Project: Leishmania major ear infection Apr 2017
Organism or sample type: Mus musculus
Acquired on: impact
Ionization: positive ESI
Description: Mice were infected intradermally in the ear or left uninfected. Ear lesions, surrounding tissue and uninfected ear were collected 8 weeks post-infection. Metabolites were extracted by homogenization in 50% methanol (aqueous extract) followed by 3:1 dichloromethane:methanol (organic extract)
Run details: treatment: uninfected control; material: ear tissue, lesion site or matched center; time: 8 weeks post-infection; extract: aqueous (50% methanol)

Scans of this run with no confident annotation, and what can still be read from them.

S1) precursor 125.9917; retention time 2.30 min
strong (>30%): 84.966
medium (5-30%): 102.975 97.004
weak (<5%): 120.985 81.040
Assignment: Likely inorganic or metal-containing ion.

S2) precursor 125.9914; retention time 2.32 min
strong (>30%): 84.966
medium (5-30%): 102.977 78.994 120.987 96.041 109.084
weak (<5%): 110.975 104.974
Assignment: Likely inorganic or metal-containing ion.

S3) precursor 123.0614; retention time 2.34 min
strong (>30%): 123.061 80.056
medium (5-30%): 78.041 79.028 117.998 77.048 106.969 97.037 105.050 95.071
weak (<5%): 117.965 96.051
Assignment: Precursor loses HNCO to 80.056, CH3NO to 78.041. Formula: undetermined. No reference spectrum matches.

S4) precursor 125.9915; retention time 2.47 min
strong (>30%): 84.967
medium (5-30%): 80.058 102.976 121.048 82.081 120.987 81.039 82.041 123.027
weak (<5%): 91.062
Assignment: Likely inorganic or metal-containing ion.

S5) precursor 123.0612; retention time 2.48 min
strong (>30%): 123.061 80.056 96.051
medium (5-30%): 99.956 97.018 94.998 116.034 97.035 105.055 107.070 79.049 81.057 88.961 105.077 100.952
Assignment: Precursor loses HCN to 96.051, HNCO to 80.056. Formula: undetermined. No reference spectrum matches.

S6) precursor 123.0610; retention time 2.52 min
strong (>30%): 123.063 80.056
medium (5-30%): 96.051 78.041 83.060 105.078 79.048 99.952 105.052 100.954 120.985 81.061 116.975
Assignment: Precursor loses HCN to 96.051, HNCO to 80.056. Formula: undetermined. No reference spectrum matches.

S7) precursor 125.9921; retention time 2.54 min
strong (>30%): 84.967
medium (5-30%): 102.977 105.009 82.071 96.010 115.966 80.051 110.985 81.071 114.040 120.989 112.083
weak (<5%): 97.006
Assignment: Likely inorganic or metal-containing ion.

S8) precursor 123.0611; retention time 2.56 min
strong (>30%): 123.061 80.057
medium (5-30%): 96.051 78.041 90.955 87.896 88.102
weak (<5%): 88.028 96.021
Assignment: Precursor loses HCN to 96.051, CH3NO to 78.041. Formula: undetermined. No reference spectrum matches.

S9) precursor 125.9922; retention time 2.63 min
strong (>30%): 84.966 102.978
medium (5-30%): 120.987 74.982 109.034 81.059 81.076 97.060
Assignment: Likely inorganic or metal-containing ion.

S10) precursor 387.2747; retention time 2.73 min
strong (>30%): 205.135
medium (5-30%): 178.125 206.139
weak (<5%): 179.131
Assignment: Best ion formula, uncertain: C20H36N4NaO2+. A better scan would help confirm this.
Annotated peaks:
- 205.135 = C12H17N2O+

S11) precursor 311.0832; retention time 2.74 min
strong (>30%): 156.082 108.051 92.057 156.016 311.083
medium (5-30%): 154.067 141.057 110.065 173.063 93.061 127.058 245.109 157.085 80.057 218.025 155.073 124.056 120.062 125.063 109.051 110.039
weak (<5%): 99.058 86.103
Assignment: [M+H]+ of C12H14N4O4S, probably Sulfadimethoxine, COc1cc(NS(=O)(=O)c2ccc(N)cc2)nc(OC)n1.

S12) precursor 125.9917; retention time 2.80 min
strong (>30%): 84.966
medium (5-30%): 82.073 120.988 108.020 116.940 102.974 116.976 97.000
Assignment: Likely inorganic or metal-containing ion.

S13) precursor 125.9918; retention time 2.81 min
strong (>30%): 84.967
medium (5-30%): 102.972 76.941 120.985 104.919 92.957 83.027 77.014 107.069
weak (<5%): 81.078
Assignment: Likely inorganic or metal-containing ion.

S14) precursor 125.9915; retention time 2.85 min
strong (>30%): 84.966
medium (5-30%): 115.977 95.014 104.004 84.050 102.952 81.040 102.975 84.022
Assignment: Likely inorganic or metal-containing ion. A better scan would help confirm this.

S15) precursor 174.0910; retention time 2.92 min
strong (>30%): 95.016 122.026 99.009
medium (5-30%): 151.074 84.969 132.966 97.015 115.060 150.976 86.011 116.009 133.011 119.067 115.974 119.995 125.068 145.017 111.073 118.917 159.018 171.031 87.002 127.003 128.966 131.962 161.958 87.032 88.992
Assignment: Formula: undetermined. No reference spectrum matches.

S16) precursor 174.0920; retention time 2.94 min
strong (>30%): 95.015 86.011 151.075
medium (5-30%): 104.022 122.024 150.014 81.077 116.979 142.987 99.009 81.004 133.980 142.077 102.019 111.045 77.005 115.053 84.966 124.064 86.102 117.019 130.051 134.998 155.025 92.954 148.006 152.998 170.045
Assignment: Formula: undetermined. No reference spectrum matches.

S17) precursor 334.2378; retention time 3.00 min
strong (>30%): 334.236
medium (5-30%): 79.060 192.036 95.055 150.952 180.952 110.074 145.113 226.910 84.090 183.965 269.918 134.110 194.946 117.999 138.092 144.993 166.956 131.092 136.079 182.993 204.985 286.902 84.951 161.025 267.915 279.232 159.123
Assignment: Best ion formula, uncertain: C20H32NO3+. A better scan would help confirm this. Some main peaks are unassigned, so the spectrum may be mixed.

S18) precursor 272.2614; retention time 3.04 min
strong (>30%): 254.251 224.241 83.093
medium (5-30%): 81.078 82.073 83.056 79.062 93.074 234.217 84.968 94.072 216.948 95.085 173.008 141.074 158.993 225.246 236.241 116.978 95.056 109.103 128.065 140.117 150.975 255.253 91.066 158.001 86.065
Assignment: Precursor loses H2O to 254.251. Formula: undetermined. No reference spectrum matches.

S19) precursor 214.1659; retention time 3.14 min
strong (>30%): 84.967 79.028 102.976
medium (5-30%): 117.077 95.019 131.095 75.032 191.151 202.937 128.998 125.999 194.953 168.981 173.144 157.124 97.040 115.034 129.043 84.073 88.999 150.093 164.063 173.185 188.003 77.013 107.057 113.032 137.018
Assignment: Formula: undetermined. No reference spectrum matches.
